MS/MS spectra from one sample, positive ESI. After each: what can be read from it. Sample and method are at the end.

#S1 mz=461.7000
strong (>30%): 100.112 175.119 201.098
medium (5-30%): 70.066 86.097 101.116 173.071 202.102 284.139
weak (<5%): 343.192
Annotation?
Fragments with one fitting formula: 100.112 C6H14N+, 86.097 C5H12N+, 70.066 C4H8N+. Elutes at 657 s.

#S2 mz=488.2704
strong (>30%): 73.029 [C3H5O2+]
medium (5-30%): 89.060 [C4H9O2+] 133.086 [C6H13O3+]
weak (<5%): 74.032
Best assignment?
Ion formula probably C20H42NO12+. Confidence 0.59. Elutes at 657 s.
Candidates for C20H38O12 [M+NH4]+, with the chance of each: O=COCCOCCOCCOCCOCCOCCOCCOCCOCCOC=O (in silico), p=0.12 | O=C(O)CCOCCOCCOCCOCCOCCOCCOCCOCCC(=O)O, p=0.07 | not listed, p=0.81

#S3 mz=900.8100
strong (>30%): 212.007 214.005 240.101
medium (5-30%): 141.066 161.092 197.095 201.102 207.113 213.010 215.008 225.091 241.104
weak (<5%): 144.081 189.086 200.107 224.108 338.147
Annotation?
Fragments with one fitting formula: 161.092 C6H13N2O3+, 141.066 C6H9N2O2+. Elutes at 657 s.

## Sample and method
Sample origin: Theonella swinhoei
Mass spectrometer: Q Exactive
Preparation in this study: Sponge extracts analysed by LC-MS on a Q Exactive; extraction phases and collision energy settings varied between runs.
Study: Theonella swinhoei (white chemotype)
